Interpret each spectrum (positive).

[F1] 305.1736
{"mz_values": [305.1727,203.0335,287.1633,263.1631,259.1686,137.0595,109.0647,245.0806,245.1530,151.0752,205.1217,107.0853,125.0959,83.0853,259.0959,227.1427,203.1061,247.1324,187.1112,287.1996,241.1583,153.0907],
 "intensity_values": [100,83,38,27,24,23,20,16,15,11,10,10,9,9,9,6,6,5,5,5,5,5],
 "label": ["precursor","","C18H23O3+","C16H23O3+","C17H23O2+","C8H9O2+","C7H9O+","","C16H21O2+","C9H11O2+","C13H17O2+","C8H11+","C8H13O+","C6H11+","","C16H19O+","C13H15O2+","C15H19O3+","C13H15O+","","C17H21O+","C9H13O2+"]}
Call: Best ion formula, uncertain: C18H25O4+. A better scan would help confirm this. Observed at 920 s.
Structure candidates for C18H24O4 [M+H]+, most likely first: CC(=O)C=CC=C(C)C(=O)CC12OC1(C)CC(=O)CC2(C)C (in silico) 9%; CC(C=CC1(O)C(C)=C(C2CC2)C(=O)CC1(C)C)=CC(=O)O 8%; none of these 83%

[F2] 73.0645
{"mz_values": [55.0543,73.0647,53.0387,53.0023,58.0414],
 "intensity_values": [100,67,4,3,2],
 "label": ["C4H7+","precursor","","",""]}
Call: Likely formula C4H8O ([M+H]+, ion C4H9O+). Class: Organooxygen compounds. Observed at 920 s.
Structure candidates for C4H8O [M+H]+, most likely first: Butanone, CCC(C)=O 47%; 2-methylpropanal, CC(C)C=O 11%; none of these 42%

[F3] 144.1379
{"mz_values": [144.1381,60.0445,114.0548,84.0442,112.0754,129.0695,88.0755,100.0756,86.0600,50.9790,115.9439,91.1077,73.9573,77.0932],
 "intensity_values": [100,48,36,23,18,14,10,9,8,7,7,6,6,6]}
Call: Likely formula C8H17NO ([M+H]+, ion C8H18NO+). Observed at 921 s.

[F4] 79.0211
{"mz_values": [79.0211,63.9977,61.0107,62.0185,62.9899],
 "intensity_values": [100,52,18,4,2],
 "label": ["precursor","","C2H5S+","",""]}
Call: [M+H]+ of C2H6OS: Dimethyl sulfoxide, C[S+](C)[O-]. Observed at 921 s.
Structure candidates for C2H6OS [M+H]+, most likely first: Dimethyl sulfoxide, C[S+](C)[O-] 90%; none of these 10%

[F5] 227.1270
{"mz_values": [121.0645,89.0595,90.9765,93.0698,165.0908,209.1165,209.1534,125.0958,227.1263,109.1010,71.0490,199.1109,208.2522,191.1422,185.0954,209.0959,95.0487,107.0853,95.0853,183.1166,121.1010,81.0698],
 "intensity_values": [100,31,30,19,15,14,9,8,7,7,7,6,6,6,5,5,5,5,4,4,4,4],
 "label": ["C8H9O+","C4H9O2+","","C7H9+","C10H13O2+","C12H17O3+","","C8H13O+","precursor","C8H13+","C4H7O+","","","","","","C6H7O+","C8H11+","C7H11+","","C9H13+","C6H9+"]}
Call: [M+H]+ of C12H18O4; best candidate, uncertain: 2-[2-(2-phenoxyethoxy)ethoxy]ethanol, OCCOCCOCCOc1ccccc1. Observed at 922 s.
Structure candidates for C12H18O4 [M+H]+, most likely first: 2-[2-(2-phenoxyethoxy)ethoxy]ethanol, OCCOCCOCCOc1ccccc1 57%; 2-[1-(2-phenoxyethoxy)ethoxy]ethanol, CC(OCCO)OCCOc1ccccc1 5%; none of these 38%

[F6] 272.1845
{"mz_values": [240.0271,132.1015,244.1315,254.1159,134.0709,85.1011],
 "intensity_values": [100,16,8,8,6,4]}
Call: Best ion formula, uncertain: C14H26NO4+. A better scan would help confirm this. Observed at 924 s.

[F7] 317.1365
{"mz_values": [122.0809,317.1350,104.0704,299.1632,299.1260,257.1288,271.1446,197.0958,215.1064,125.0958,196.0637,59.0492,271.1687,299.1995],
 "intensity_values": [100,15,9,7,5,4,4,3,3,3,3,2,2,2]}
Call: Low-mass fragments fit 122.0809 C4H12NO3+, 104.0704 C4H10NO2+. Candidate ion formulas, none certain: C12H22N4O4P+ (score 0.62, explains 84%). Top candidate: [M+H]+ of C12H21N4O4P. Observed at 925 s.

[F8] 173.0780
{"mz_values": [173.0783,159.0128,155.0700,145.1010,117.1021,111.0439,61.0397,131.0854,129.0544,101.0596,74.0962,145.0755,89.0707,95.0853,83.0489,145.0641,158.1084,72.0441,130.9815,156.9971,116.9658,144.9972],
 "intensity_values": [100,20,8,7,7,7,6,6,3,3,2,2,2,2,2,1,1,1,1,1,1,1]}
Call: Best ion formula, uncertain: C6H14NaO4+. The call may need more than this one scan. Observed at 925 s.

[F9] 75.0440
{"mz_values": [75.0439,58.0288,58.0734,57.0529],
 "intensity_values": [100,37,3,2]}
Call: Likely formula C3H6O2 ([M+H]+, ion C3H7O2+). Observed at 926 s.

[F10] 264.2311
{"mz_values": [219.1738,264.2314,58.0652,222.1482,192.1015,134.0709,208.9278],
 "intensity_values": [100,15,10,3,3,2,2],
 "label": ["C15H23O+","precursor","C3H8N+","","","",""]}
Call: Best ion formula, uncertain: C17H30NO+. Observed at 926 s.
Structure candidates for C17H29NO [M+H]+, most likely first: CN(C)Cc1cc(C(C)(C)C)c(O)c(C(C)(C)C)c1 30%; none of these 70%

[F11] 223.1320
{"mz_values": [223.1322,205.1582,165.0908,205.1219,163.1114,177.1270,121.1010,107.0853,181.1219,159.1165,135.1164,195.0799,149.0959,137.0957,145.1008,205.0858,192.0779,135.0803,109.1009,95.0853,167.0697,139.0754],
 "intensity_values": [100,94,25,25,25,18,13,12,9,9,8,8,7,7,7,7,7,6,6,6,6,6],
 "label": ["precursor","","C10H13O2+","C13H17O2+","C11H15O+","C12H17O+","C9H13+","C8H11+","C11H17O2+","C12H15+","C10H15+","","C10H13O+","C9H13O+","C11H13+","","","C9H11O+","C8H13+","C7H11+","C9H11O3+","C8H11O2+"]}
Call: Ion formula C13H19O3+; adduct and structure open. Observed at 927 s.

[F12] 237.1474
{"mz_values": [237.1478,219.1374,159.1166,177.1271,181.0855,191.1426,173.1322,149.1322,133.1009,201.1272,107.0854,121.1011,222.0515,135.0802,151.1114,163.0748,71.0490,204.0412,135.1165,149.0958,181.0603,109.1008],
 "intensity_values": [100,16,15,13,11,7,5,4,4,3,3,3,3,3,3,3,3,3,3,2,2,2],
 "label": ["precursor","C14H19O2+","C12H15+","C12H17O+","C10H13O3+","C13H19O+","C13H17+","C11H17+","C10H13+","C14H17O+","C8H11+","C9H13+","","C9H11O+","C10H15O+","C10H11O2+","C4H7O+","","C10H15+","C10H13O+","","C8H13+"]}
Call: Likely formula C14H20O3 ([M+H]+, ion C14H21O3+). Observed at 929 s.

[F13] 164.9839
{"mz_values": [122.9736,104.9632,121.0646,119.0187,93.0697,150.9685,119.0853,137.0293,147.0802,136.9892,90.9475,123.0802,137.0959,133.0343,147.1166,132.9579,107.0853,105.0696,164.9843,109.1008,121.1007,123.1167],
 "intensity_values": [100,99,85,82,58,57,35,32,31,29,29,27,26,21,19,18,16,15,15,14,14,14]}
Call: Probably not a sample metabolite as such: iron adduct ion, FeC3H9O4+. A better scan would help confirm this. Observed at 929 s.

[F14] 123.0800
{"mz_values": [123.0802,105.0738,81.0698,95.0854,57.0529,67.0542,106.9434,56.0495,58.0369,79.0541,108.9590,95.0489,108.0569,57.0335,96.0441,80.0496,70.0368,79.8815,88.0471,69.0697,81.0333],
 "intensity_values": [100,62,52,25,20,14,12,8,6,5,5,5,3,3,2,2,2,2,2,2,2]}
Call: Ion formula C8H11O+; adduct and structure open. A better scan would help confirm this. Observed at 930 s.

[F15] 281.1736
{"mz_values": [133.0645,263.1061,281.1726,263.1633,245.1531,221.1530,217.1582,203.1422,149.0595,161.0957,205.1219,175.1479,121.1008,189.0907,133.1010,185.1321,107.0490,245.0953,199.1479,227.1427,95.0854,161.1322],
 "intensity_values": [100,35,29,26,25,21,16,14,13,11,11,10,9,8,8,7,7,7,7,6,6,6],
 "label": ["C9H9O+","","precursor","C16H23O3+","C16H21O2+","C14H21O2+","C15H21O+","C14H19O+","C9H9O2+","C11H13O+","C13H17O2+","C13H19+","C9H13+","","C10H13+","C14H17+","C7H7O+","","C15H19+","C16H19O+","C7H11+","C12H17+"]}
Call: Likely formula C16H24O4 ([M+H]+, ion C16H25O4+). Observed at 930 s.

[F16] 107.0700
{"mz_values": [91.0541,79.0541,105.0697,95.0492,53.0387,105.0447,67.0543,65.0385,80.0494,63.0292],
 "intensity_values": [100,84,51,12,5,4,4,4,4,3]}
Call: Ion formula C4H11O3+; adduct and structure open. A better scan would help confirm this. Observed at 930 s.

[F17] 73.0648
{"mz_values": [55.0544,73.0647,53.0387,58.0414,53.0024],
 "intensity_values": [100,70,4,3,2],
 "label": ["C4H7+","precursor","","",""]}
Call: Likely formula C4H8O ([M+H]+, ion C4H9O+). Observed at 931 s.
Structure candidates for C4H8O [M+H]+, most likely first: Butanone, CCC(C)=O 47%; 2-methylpropanal, CC(C)C=O 11%; none of these 42%

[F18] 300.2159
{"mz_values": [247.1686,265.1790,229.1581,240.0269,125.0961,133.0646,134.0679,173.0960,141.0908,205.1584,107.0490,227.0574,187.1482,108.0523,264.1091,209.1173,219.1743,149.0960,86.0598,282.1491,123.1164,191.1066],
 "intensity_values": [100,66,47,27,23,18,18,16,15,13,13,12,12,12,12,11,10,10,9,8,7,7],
 "label": ["C16H23O2+","C16H25O3+","C16H21O+","","C8H13O+","C9H9O+","","","C8H13O2+","C14H21O+","C7H7O+","","C14H19+","","","","C15H23O+","C10H13O+","","","C9H15+",""]}
Call: Likely formula C16H26O4 ([M+NH4]+, ion C16H30NO4+). Observed at 932 s.

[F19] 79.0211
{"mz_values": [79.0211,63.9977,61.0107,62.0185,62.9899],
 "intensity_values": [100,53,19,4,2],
 "label": ["precursor","","C2H5S+","",""]}
Call: [M+H]+ of C2H6OS: Dimethyl sulfoxide, C[S+](C)[O-]. Observed at 932 s.
Structure candidates for C2H6OS [M+H]+, most likely first: Dimethyl sulfoxide, C[S+](C)[O-] 90%; none of these 10%

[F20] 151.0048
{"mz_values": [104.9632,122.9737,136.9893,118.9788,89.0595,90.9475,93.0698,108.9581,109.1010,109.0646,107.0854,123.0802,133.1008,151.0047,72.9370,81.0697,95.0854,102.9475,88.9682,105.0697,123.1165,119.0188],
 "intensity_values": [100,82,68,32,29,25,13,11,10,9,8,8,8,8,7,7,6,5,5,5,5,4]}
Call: Reads as inorganic or metal-containing ion. Observed at 932 s.

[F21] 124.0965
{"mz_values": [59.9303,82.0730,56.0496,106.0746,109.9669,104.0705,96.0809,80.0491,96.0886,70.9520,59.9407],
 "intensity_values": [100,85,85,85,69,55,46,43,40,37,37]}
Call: Best ion formula, uncertain: C4H14NO3+. This ion alone may not settle the call. Observed at 933 s.

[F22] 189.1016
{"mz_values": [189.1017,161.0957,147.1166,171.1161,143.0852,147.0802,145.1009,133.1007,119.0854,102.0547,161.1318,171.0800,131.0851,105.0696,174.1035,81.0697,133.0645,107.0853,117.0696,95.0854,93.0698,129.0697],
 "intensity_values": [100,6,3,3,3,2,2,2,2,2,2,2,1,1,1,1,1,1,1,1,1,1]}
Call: Best ion formula, uncertain: C11H13N2O+. Observed at 934 s.

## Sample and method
Mass spectrometer: Q Exactive HF
This injection: method: LC-HRMS Q Exactive HF, positive mode; extract: solid-phase extraction (HLB disk), acetonitrile/water 10:90; setting: river, Luxembourg monitoring; material: river surface water
Project: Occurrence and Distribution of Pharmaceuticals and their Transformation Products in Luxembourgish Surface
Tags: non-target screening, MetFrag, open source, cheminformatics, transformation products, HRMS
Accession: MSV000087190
